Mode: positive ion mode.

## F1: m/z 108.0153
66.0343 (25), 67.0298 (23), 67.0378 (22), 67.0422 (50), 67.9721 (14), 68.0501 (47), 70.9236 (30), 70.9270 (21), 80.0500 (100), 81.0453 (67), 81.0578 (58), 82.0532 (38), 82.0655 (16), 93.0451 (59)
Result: No formula scored well. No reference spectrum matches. RT = 10.6 min

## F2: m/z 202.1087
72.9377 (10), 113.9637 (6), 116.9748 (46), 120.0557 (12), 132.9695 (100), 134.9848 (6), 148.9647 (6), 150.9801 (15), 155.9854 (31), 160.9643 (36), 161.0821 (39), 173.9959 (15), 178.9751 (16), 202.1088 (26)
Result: The ion is C10H12N5+. Another ion of the same compound would help confirm this. Some main peaks are unassigned, so the spectrum may be mixed. RT = 10.6 min

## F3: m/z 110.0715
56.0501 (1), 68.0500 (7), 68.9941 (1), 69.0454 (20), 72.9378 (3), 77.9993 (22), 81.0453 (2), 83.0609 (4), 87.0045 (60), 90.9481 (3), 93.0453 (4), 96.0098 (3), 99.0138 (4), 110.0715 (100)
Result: Best ion formula, uncertain: C5H8N3+. RT = 10.6 min

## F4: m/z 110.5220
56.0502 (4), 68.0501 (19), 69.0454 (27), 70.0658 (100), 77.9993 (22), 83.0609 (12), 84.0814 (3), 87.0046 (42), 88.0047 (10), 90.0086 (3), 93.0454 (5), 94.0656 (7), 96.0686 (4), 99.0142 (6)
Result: No formula scored well. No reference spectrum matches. RT = 10.6 min

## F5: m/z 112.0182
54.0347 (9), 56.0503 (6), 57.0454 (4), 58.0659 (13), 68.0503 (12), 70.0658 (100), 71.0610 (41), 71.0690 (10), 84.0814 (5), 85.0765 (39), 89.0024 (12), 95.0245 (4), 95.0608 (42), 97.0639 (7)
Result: No formula scored well. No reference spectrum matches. RT = 10.6 min

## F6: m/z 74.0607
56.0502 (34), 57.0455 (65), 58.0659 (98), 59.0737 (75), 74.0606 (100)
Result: C3H8NO+; most likely C3H7NO as [M+H]+. No structure assigned. RT = 10.6 min

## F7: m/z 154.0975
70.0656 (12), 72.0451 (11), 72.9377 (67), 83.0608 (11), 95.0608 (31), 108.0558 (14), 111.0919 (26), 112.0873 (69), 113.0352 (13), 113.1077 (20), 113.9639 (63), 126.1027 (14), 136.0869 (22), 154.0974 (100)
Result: C7H12N3O+; most likely C7H11N3O as [M+H]+. No structure assigned. (p = 0.83). RT = 10.6 min.
Annotated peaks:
  154.0974 = precursor
  136.0869 = C7H10N3+ loss of H2O
  126.1027 = C6H12N3+ loss of CO
  112.0873 = C5H10N3+ loss of C2H2O
  111.0919 = C6H11N2+ loss of HNCO
  108.0558 = C5H6N3+ loss of C2H6O
  95.0608 = C5H7N2+ loss of C2H5NO
  83.0608 = C4H7N2+ loss of C3H5NO
  72.0451 = C3H6NO+ loss of C4H6N2
  70.0656 = C4H8N+ loss of C3H4N2O

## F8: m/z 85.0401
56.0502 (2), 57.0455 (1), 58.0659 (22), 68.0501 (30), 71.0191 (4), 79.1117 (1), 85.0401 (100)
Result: C3H5N2O+; most likely C3H4N2O as [M+H]+. No structure assigned. RT = 10.6 min

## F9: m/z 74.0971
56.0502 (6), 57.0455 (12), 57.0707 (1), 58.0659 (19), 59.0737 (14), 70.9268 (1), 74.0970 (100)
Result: Best ion formula, uncertain: C4H12N+. Likely class: Organonitrogen compounds. (p = 0.83). RT = 10.7 min.
Annotated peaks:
  74.0970 = precursor
  58.0659 = C3H8N+ loss of CH4
Structure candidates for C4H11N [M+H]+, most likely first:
  N-Butylamine, CCCCN, p=0.30
  Isobutylamine, CC(C)CN, p=0.20
  Sec-Butylamine, CCC(C)N, p=0.09
  Diethylamine, CCNCC, p=0.06
  Tert-Butylamine, CC(C)(C)N, p=0.04
  other, p=0.31

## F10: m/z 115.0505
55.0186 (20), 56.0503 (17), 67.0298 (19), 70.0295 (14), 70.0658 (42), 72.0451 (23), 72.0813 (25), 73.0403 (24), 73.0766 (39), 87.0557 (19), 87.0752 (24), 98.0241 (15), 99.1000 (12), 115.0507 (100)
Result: C4H7N2O2+; most likely C4H6N2O2 as [M+H]+. No structure assigned. RT = 10.7 min

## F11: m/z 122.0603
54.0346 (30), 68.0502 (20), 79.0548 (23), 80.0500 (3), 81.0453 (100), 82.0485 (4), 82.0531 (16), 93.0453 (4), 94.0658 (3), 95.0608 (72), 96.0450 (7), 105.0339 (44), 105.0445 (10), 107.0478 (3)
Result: C7H8NO+; most likely C7H7NO as [M+H]+. No structure assigned. RT = 10.7 min

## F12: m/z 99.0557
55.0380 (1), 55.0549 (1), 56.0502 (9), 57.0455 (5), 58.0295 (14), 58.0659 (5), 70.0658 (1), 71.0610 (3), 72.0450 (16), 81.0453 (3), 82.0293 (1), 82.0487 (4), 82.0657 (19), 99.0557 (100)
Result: The ion is C4H7N2O+. (p = 0.99). RT = 10.7 min.
Annotated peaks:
  99.0557 = precursor
  82.0293 = C4H4NO+ loss of NH3
  81.0453 = C4H5N2+ loss of H2O
  72.0450 = C3H6NO+ loss of HCN
  71.0610 = C3H7N2+ loss of CO
  58.0295 = C2H4NO+ loss of C2H3N
  57.0455 = C2H5N2+ loss of C2H2O
  56.0502 = C3H6N+ loss of HNCO

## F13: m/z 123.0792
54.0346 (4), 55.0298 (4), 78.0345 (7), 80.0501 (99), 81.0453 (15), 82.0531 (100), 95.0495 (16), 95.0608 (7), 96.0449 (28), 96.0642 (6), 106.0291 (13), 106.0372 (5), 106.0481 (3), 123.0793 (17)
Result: Fragments with one fitting formula: 95.0608 C5H7N2+, 95.0495 C6H7O+, 81.0453 C4H5N2+, 80.0501 C5H6N+, 78.0345 C5H4N+. No formula scored well. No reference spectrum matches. RT = 10.7 min

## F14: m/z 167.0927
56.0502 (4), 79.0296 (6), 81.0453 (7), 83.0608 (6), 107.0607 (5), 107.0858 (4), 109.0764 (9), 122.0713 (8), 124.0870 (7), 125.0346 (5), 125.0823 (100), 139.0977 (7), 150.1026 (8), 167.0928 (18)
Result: C7H11N4O+; most likely C7H10N4O as [M+H]+. No structure assigned. Likely class: Organonitrogen compounds. (p = 0.87). RT = 10.7 min.
Annotated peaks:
  167.0928 = precursor
  139.0977 = C6H11N4+ loss of CO
  125.0823 = C5H9N4+ loss of C2H2O
  124.0870 = C6H10N3+ loss of HNCO
  122.0713 = C6H8N3+ loss of CH3NO
  109.0764 = C6H9N2+ loss of CH2N2O
  107.0607 = C6H7N2+ loss of CH4N2O
  83.0608 = C4H7N2+ loss of C3H4N2O
  81.0453 = C4H5N2+ loss of C3H6N2O
  79.0296 = C4H3N2+ loss of C3H8N2O
  56.0502 = C3H6N+
Structure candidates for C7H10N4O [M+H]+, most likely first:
  CC(=O)Nc1nc(C)nc(C)n1 (in silico), p=0.09
  CC(=O)Nc1nnc(C)c(C)n1 (in silico), p=0.05
  N-(4-amino-2-methylpyrimidin-5-yl)acetamide, CC(=O)Nc1cnc(C)nc1N, p=0.04
  other, p=0.82

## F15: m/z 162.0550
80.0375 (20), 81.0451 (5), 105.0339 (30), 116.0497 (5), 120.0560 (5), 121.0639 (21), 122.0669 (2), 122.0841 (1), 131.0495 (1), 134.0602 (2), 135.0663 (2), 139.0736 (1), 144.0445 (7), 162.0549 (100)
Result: The ion is C9H8NO2+. RT = 10.8 min

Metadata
Mass spectrometer: Q Exactive Plus
Sample: run type: standard; material: carnitine standard; method: positive mode, Q Exactive Plus
Title: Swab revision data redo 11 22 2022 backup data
